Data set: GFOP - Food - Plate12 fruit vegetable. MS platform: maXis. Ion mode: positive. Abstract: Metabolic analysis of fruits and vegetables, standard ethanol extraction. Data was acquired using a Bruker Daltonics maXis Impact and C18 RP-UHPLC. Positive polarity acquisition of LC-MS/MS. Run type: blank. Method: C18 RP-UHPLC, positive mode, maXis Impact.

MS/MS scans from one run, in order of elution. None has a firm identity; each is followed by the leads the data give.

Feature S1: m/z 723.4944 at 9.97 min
148.9973:73[C2H7NaO4P+] 337.2725:7 467.2549:8[C23H41NaO6P+] 575.5041:22 576.5089:11 597.4872:100 598.4905:43 599.4986:13[C37H68NaO4+] 601.5181:11[C37H70NaO4+] 723.4932:58[C39H73NaO8P+ (precursor)]
Assignment: Tentatively CCCCCC=CCC=CCCCCCCCC(=O)OCC(COP(=O)(O)OCC)OC(=O)CCCCCCCCCCCCCCC or a related isomer (C39H73O8P, [M+Na]+). Likely class: Glycerophospholipids. Estimated probability 0.53.
Candidates for C39H73O8P [M+Na]+, with the chance of each: 0.30 1-palmitoyl-2-linoleoyl-glycero-3-phosphoethanol, CCCCCC=CCC=CCCCCCCCC(=O)OC(COC(=O)CCCCCCCCCCCCCCC)COP(=O)(O)OCC; 0.20 CCCCCC=CCC=CCCCCCCCC(=O)OCC(COP(=O)(O)OCC)OC(=O)CCCCCCCCCCCCCCC; 0.04 CCCCCC=CCC=CCCCCCCCC(=O)OC(COC(=O)C(C)CCCCCCCCCCCCC)COP(=O)(O)OCC; 0.46 not listed

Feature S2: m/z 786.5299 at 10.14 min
184.0733:100[C5H15NO4P+] 575.5047:9 597.4899:7[C39H65O4+] 598.4901:8 601.5187:7[C39H69O4+] 603.5334:10[C39H71O4+] 657.5797:9 664.6257:16 784.5860:8 786.5393:43
Assignment: Tentatively the lipid PS 36:3 (C42H76NO10P, [M+H]+). Estimated probability 0.58.

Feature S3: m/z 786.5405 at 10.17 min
184.0736:100 575.5025:12 597.4913:11 601.5193:10 603.5338:13 657.5841:9[C43H77O4+] 658.5823:9 664.6260:24 665.6304:9 786.5377:54[C44H78NNaO7P+ (precursor)]
Assignment: Ion formula probably C44H78NNaO7P+. Another ion of the same compound would help confirm this. Estimated probability 0.67.

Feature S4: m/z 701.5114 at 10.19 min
95.0861:6[C7H11+] 109.1012:5[C8H13+] 183.0424:9[C5H12O5P+] 239.2376:8[C16H31O+] 263.2378:8 313.2745:10[C19H37O3+] 337.2742:6[C21H37O3+] 575.5038:100 576.5073:46 577.5132:12
Assignment: Tentatively 1-palmitoyl-2-linoleoyl-glycero-3-phosphoethanol, CCCCCC=CCC=CCCCCCCCC(=O)OC(COC(=O)CCCCCCCCCCCCCCC)COP(=O)(O)OCC or a related isomer (C39H73O8P, [M+H]+). Likely class: Glycerophospholipids. Estimated probability 0.56.
Candidates for C39H73O8P [M+H]+, with the chance of each: 0.56 1-palmitoyl-2-linoleoyl-glycero-3-phosphoethanol, CCCCCC=CCC=CCCCCCCCC(=O)OC(COC(=O)CCCCCCCCCCCCCCC)COP(=O)(O)OCC; 0.13 CCCCCC=CCC=CCCCCCCCC(=O)OCC(COP(=O)(O)OCC)OC(=O)CCCCCCCCCCCCCCC; 0.03 CCCCCC=CCC=CCCCCCCCC(=O)OC(COC(=O)C(C)CCCCCCCCCCCCC)COP(=O)(O)OCC; 0.28 not listed

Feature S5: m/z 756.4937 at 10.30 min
183.0418:11[C5H12O5P+] 184.0737:60[C5H15NO4P+] 313.2758:5 317.2477:6[C21H33O2+] 337.1701:8 573.4897:8[C37H65O4+] 575.5032:100 576.5063:19 712.3843:6 756.4919:94[C44H71NO7P+ (precursor)]
Assignment: Tentatively the lipid LPC 36:10 (C44H70NO7P, [M+H]+). A better scan would help confirm this. Estimated probability 0.61.

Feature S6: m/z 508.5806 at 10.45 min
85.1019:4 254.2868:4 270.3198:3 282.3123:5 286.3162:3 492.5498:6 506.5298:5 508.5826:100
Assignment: Likely formula C35H74N ([M]+, ion C35H74N+).

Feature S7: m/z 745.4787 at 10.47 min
148.9974:74[C2H7NaO4P+] 575.5047:64 576.5067:23 577.5212:17[C37H69O4+] 601.5177:27 603.5349:16[C39H71O4+] 619.4744:37 621.4852:14[C39H66NaO4+] 623.5029:24[C39H68NaO4+] 745.4772:100[C41H71NaO8P+ (precursor)]
Assignment: Likely formula C41H71O8P ([M+Na]+, ion C41H71NaO8P+). Likely class: Glycerophospholipids. A better scan would help confirm this. Estimated probability 0.87.
Candidates for C41H71O8P [M+Na]+, with the chance of each: 0.30 CCC=CCC=CCC=CCCCCCCCC(=O)OC(COC(=O)CCCCCCCC=CCC=CCCCCC)COP(=O)(O)OCC; 0.70 not listed

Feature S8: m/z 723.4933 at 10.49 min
148.9975:100[C2H7NaO4P+] 467.2516:10[C23H41NaO6P+] 575.5059:27 576.5078:12 577.5162:9 597.4854:66 598.4890:29 599.5005:15[C37H68NaO4+] 601.5201:13[C37H70NaO4+] 723.4943:65[C39H73NaO8P+ (precursor)]
Assignment: Tentatively CCCCCC=CCC=CCCCCCCCC(=O)OCC(COP(=O)(O)OCC)OC(=O)CCCCCCCCCCCCCCC or a related isomer (C39H73O8P, [M+Na]+). Likely class: Glycerophospholipids. Estimated probability 0.53.
Candidates for C39H73O8P [M+Na]+, with the chance of each: 0.30 1-palmitoyl-2-linoleoyl-glycero-3-phosphoethanol, CCCCCC=CCC=CCCCCCCCC(=O)OC(COC(=O)CCCCCCCCCCCCCCC)COP(=O)(O)OCC; 0.20 CCCCCC=CCC=CCCCCCCCC(=O)OCC(COP(=O)(O)OCC)OC(=O)CCCCCCCCCCCCCCC; 0.04 CCCCCC=CCC=CCCCCCCCC(=O)OC(COC(=O)C(C)CCCCCCCCCCCCC)COP(=O)(O)OCC; 0.46 not listed

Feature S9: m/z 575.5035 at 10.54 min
81.0703:10[C6H9+] 85.1024:10 95.0860:14[C7H11+] 109.1012:11[C8H13+] 121.1012:10[C9H13+] 123.1162:13[C9H15+] 135.1177:9[C10H15+] 137.1339:9 239.2367:12[C16H31O+] 575.5035:100
Assignment: Ion formula probably C37H67O4+. Estimated probability 0.56.

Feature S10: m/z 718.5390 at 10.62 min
148.9978:87 167.0063:10 183.0412:7[C5H12O5P+] 239.2388:10 467.2537:11 575.5032:100 576.5074:27 577.5189:12[C37H69O4+] 591.4993:7[C37H67O5+] 597.4849:80[C32H70O7P+]
Assignment: Tentatively 1-palmitoyl-2-linoleoyl-glycero-3-phosphoethanol, CCCCCC=CCC=CCCCCCCCC(=O)OC(COC(=O)CCCCCCCCCCCCCCC)COP(=O)(O)OCC or a related isomer (C39H73O8P, [M+NH4]+). Likely class: Glycerophospholipids. Estimated probability 0.60.
Candidates for C39H73O8P [M+NH4]+, with the chance of each: 0.60 1-palmitoyl-2-linoleoyl-glycero-3-phosphoethanol, CCCCCC=CCC=CCCCCCCCC(=O)OC(COC(=O)CCCCCCCCCCCCCCC)COP(=O)(O)OCC; 0.08 CCCCCC=CCC=CCCCCCCCC(=O)OCC(COP(=O)(O)OCC)OC(=O)CCCCCCCCCCCCCCC; 0.32 not listed

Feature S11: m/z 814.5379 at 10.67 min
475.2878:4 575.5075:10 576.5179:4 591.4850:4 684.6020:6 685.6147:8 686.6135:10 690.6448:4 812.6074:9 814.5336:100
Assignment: Not annotated.

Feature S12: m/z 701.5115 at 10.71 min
109.1014:5[C8H13+] 183.0416:10[C5H12O5P+] 239.2379:8[C16H31O+] 263.2371:7 313.2740:10[C19H37O3+] 337.2747:6[C21H37O3+] 575.5036:100 576.5071:45 577.5162:21[C37H69O4+] 578.5213:6
Assignment: Tentatively 1-palmitoyl-2-linoleoyl-glycero-3-phosphoethanol, CCCCCC=CCC=CCCCCCCCC(=O)OC(COC(=O)CCCCCCCCCCCCCCC)COP(=O)(O)OCC or a related isomer (C39H73O8P, [M+H]+). Likely class: Glycerophospholipids. Estimated probability 0.56.
Candidates for C39H73O8P [M+H]+, with the chance of each: 0.56 1-palmitoyl-2-linoleoyl-glycero-3-phosphoethanol, CCCCCC=CCC=CCCCCCCCC(=O)OC(COC(=O)CCCCCCCCCCCCCCC)COP(=O)(O)OCC; 0.13 CCCCCC=CCC=CCCCCCCCC(=O)OCC(COP(=O)(O)OCC)OC(=O)CCCCCCCCCCCCCCC; 0.03 CCCCCC=CCC=CCCCCCCCC(=O)OC(COC(=O)C(C)CCCCCCCCCCCCC)COP(=O)(O)OCC; 0.28 not listed

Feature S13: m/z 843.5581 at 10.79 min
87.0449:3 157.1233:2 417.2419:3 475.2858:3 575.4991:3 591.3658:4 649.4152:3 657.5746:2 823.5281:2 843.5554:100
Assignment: Low-mass fragments fit 157.1233 C9H17O2+, 87.0449 C4H7O2+.

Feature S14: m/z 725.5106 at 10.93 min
148.9975:75 263.2364:16 337.2738:15[C21H37O3+] 575.5034:19 597.4865:42 598.4886:17 599.5035:100[C39H67O4+] 600.5063:44 601.5154:22[C39H69O4+] 723.4949:50
Assignment: Likely formula C41H73O8P ([M+H]+, ion C41H74O8P+). Likely class: Glycerophospholipids. Estimated probability 0.88.
Candidates for C41H73O8P [M+H]+, with the chance of each: 0.30 CCCCCC=CCC=CCCCCCCCC(=O)OCC(COP(=O)(O)OCC)OC(=O)CCCCCCCC=CCC=CCCCCC; 0.07 CCC=CCC=CCC=CCCCCCCCCCC(=O)OC(COC(=O)CCCCCCCC=CCCCCCC)COP(=O)(O)OCC; 0.03 CCCCC=CCC=CCCCCCCCC(=O)OCC(COP(=O)(O)OCC)OC(=O)CCCCCCCC=CCC=CCCCCCC; 0.60 not listed

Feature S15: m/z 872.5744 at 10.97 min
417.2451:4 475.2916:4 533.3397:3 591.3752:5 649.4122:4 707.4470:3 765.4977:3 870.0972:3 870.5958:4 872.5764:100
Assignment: Unknown.

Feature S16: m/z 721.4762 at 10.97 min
148.9977:53[C2H7NaO4P+] 183.0428:7 263.2371:12 337.2745:14[C21H37O3+] 575.5042:27 576.5071:12 597.4857:40[C37H66NaO4+] 598.4897:13 599.5044:100[C37H68NaO4+] 600.5078:24
Assignment: Likely formula C39H71O8P ([M+Na]+, ion C39H71NaO8P+). Estimated probability 0.86.
Candidates for C39H71O8P [M+Na]+, with the chance of each: 0.30 CCC=CCC=CCC=CCCCCCCCC(=O)OC(COC(=O)CCCCCCCCCCCCCCC)COP(=O)(O)OCC; 0.05 CCCCCC=CCCCCCCCC(=O)OCC(COP(=O)(O)OCC)OC(=O)CCCCCCCC=CCC=CCCCCCC; 0.04 CCC=CCC=CCC=CCCCCCCCCCC(=O)OC(COC(=O)CCCCCCCCCCCCC)COP(=O)(O)OCC; 0.61 not listed

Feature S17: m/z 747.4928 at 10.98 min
148.9977:100[C2H7NaO4P+] 467.2552:17 575.5038:28 576.5086:10 599.5026:27 600.5077:11 621.4850:56 622.4901:28 623.4948:10 747.4935:77[C41H73NaO8P+ (precursor)]
Assignment: Tentatively CCCCCC=CCC=CCCCCCCCC(=O)OCC(COP(=O)(O)OCC)OC(=O)CCCCCCCC=CCC=CCCCCC or a related isomer (C41H73O8P, [M+Na]+). Likely class: Glycerophospholipids. Estimated probability 0.51.
Candidates for C41H73O8P [M+Na]+, with the chance of each: 0.51 CCCCCC=CCC=CCCCCCCCC(=O)OCC(COP(=O)(O)OCC)OC(=O)CCCCCCCC=CCC=CCCCCC; 0.07 CCCC=CCC=CCCCCCCCC(=O)OCC(COP(=O)(O)OCC)OC(=O)CCCCCCCCCC=CCC=CCCCCC; 0.03 CCCCC=CCC=CCCCCCCCC(=O)OCC(COP(=O)(O)OCC)OC(=O)CCCCCCCC=CCC=CCCCCCC; 0.39 not listed

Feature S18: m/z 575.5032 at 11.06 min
81.0700:9[C6H9+] 95.0865:23[C7H11+] 109.1019:21[C8H13+] 121.1003:10[C9H13+] 135.1181:10 137.1319:9[C10H17+] 239.2371:18[C16H31O+] 263.2368:12 573.4875:10 575.5052:100
Assignment: Ion formula probably C37H67O4+. Estimated probability 0.56.

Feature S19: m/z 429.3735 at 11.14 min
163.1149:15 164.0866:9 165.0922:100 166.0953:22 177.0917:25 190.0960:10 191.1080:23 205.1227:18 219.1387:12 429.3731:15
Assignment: Ion formula C29H49O2+; adduct and structure open. A better scan would help confirm this.

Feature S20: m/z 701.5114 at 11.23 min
183.0422:12[C5H12O5P+] 239.2373:10[C16H31O+] 263.2374:6 313.2733:14[C19H37O3+] 573.4890:39[C37H65O4+] 574.4915:17 575.5038:100 576.5076:41 577.5180:23[C37H69O4+] 578.5220:8
Assignment: Tentatively 1-palmitoyl-2-linoleoyl-glycero-3-phosphoethanol, CCCCCC=CCC=CCCCCCCCC(=O)OC(COC(=O)CCCCCCCCCCCCCCC)COP(=O)(O)OCC or a related isomer (C39H73O8P, [M+H]+). Likely class: Glycerophospholipids. Estimated probability 0.55.
Candidates for C39H73O8P [M+H]+, with the chance of each: 0.55 1-palmitoyl-2-linoleoyl-glycero-3-phosphoethanol, CCCCCC=CCC=CCCCCCCCC(=O)OC(COC(=O)CCCCCCCCCCCCCCC)COP(=O)(O)OCC; 0.13 CCCCCC=CCC=CCCCCCCCC(=O)OCC(COP(=O)(O)OCC)OC(=O)CCCCCCCCCCCCCCC; 0.03 CCCCCC=CCC=CCCCCCCCC(=O)OC(COC(=O)C(C)CCCCCCCCCCCCC)COP(=O)(O)OCC; 0.29 not listed

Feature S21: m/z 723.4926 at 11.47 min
148.9976:100[C2H7NaO4P+] 575.5042:19 595.4700:25 597.4861:33 598.4880:13 599.5036:61[C37H68NaO4+] 600.5073:21 601.5172:17[C37H70NaO4+] 721.4769:36 723.4930:44[C39H73NaO8P+ (precursor)]
Assignment: Tentatively 1-palmitoyl-2-linoleoyl-glycero-3-phosphoethanol, CCCCCC=CCC=CCCCCCCCC(=O)OC(COC(=O)CCCCCCCCCCCCCCC)COP(=O)(O)OCC or a related isomer (C39H73O8P, [M+Na]+). Estimated probability 0.58.

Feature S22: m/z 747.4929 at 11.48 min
148.9972:100[C2H7NaO4P+] 467.2547:9 575.5051:14 599.5063:21[C39H67O4+] 601.5175:17 621.4852:61 622.4891:21 623.4995:32[C39H68NaO4+] 745.4749:14 747.4910:65[C41H73NaO8P+ (precursor)]
Assignment: Tentatively CCCCCC=CCC=CCCCCCCCC(=O)OCC(COP(=O)(O)OCC)OC(=O)CCCCCCCC=CCC=CCCCCC or a related isomer (C41H73O8P, [M+Na]+). Likely class: Glycerophospholipids. Estimated probability 0.51.
Candidates for C41H73O8P [M+Na]+, with the chance of each: 0.51 CCCCCC=CCC=CCCCCCCCC(=O)OCC(COP(=O)(O)OCC)OC(=O)CCCCCCCC=CCC=CCCCCC; 0.07 CCCC=CCC=CCCCCCCCC(=O)OCC(COP(=O)(O)OCC)OC(=O)CCCCCCCCCC=CCC=CCCCCC; 0.03 CCCCC=CCC=CCCCCCCCC(=O)OCC(COP(=O)(O)OCC)OC(=O)CCCCCCCC=CCC=CCCCCCC; 0.39 not listed

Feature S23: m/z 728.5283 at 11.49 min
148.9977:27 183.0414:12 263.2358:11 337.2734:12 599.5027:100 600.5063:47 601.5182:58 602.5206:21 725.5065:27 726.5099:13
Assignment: Ranked ion formulas (unconfirmed): C38H75NNaO10+ 0.10.

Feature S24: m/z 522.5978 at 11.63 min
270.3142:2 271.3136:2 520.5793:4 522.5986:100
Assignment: Ion formula C36H76N+; adduct and structure open.

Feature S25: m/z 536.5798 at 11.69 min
270.3129:1 282.2809:2[C18H36NO+] 282.3140:1[C19H40N+] 283.2846:1 284.2945:6[C18H38NO+] 285.2969:1 299.3078:1 340.3563:1[C22H46NO+] 534.6024:1 536.5773:100[C36H74NO+ (precursor)]
Assignment: Tentatively N-octadecyloctadecanamide, CCCCCCCCCCCCCCCCCCNC(=O)CCCCCCCCCCCCCCCCC or a related isomer (C36H73NO, [M+H]+). Estimated probability 0.66.
Candidates for C36H73NO [M+H]+, with the chance of each: 0.66 N-octadecyloctadecanamide, CCCCCCCCCCCCCCCCCCNC(=O)CCCCCCCCCCCCCCCCC; 0.04 16-methyl-N-(16-methylheptadecyl)heptadecanamide, CC(C)CCCCCCCCCCCCCCCNC(=O)CCCCCCCCCCCCCCC(C)C; 0.30 not listed

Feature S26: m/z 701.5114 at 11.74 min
148.9979:12 183.0424:16[C5H12O5P+] 239.2393:13 313.2744:19[C19H37O3+] 573.4894:95[C37H65O4+] 574.4922:32 575.5037:100 576.5071:47 577.5148:32 698.4498:14
Assignment: Tentatively 1-palmitoyl-2-linoleoyl-glycero-3-phosphoethanol, CCCCCC=CCC=CCCCCCCCC(=O)OC(COC(=O)CCCCCCCCCCCCCCC)COP(=O)(O)OCC or a related isomer (C39H73O8P, [M+H]+). Likely class: Glycerophospholipids. Estimated probability 0.54.
Candidates for C39H73O8P [M+H]+, with the chance of each: 0.54 1-palmitoyl-2-linoleoyl-glycero-3-phosphoethanol, CCCCCC=CCC=CCCCCCCCC(=O)OC(COC(=O)CCCCCCCCCCCCCCC)COP(=O)(O)OCC; 0.13 CCCCCC=CCC=CCCCCCCCC(=O)OCC(COP(=O)(O)OCC)OC(=O)CCCCCCCCCCCCCCC; 0.03 CCCCCC=CCC=CCCCCCCCC(=O)OC(COC(=O)C(C)CCCCCCCCCCCCC)COP(=O)(O)OCC; 0.30 not listed

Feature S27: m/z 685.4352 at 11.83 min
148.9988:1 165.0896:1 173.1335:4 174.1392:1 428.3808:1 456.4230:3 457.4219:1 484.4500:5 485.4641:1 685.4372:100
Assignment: Ion formula C42H63NaO4P+; adduct and structure open. Another ion of the same compound would help confirm this.

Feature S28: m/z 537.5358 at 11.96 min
281.2954:13[C18H37N2+] 282.2796:100[C18H36NO+] 283.2836:22 299.3063:23[C18H39N2O+] 300.3098:5 535.3226:4 537.5369:4[C34H69N2O2+ (precursor)]
Assignment: Tentatively N-[2-(hexadecanoylamino)ethyl]hexadecanamide, CCCCCCCCCCCCCCCC(=O)NCCNC(=O)CCCCCCCCCCCCCCC or a related isomer (C34H68N2O2, [M+H]+). Likely class: Fatty Acyls. Estimated probability 0.68.
Candidates for C34H68N2O2 [M+H]+, with the chance of each: 0.68 N-[2-(hexadecanoylamino)ethyl]hexadecanamide, CCCCCCCCCCCCCCCC(=O)NCCNC(=O)CCCCCCCCCCCCCCC; 0.32 not listed

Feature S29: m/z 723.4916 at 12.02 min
148.9975:100[C2H7NaO4P+] 573.4860:14 575.5028:22 595.4703:23 596.4756:13 597.4859:34 598.4871:16 599.5031:22[C37H68NaO4+] 721.4777:36 723.4937:48[C39H73NaO8P+ (precursor)]
Assignment: Likely formula C39H73O8P ([M+Na]+, ion C39H73NaO8P+). Another ion of the same compound would help confirm this. Estimated probability 0.74.

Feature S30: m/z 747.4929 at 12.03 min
148.9978:100[C2H7NaO4P+] 467.2518:13[C23H41NaO6P+] 599.5012:19 601.5177:23 621.4841:44 622.4888:20 623.5023:34[C39H68NaO4+] 624.5020:13 745.4752:33 747.4936:69[C41H73NaO8P+ (precursor)]
Assignment: Tentatively CCCCCC=CCC=CCCCCCCCC(=O)OCC(COP(=O)(O)OCC)OC(=O)CCCCCCCC=CCC=CCCCCC or a related isomer (C41H73O8P, [M+Na]+). Likely class: Glycerophospholipids. Estimated probability 0.50.
Candidates for C41H73O8P [M+Na]+, with the chance of each: 0.50 CCCCCC=CCC=CCCCCCCCC(=O)OCC(COP(=O)(O)OCC)OC(=O)CCCCCCCC=CCC=CCCCCC; 0.07 CCCC=CCC=CCCCCCCCC(=O)OCC(COP(=O)(O)OCC)OC(=O)CCCCCCCCCC=CCC=CCCCCC; 0.03 CCCCC=CCC=CCCCCCCCC(=O)OCC(COP(=O)(O)OCC)OC(=O)CCCCCCCC=CCC=CCCCCCC; 0.40 not listed
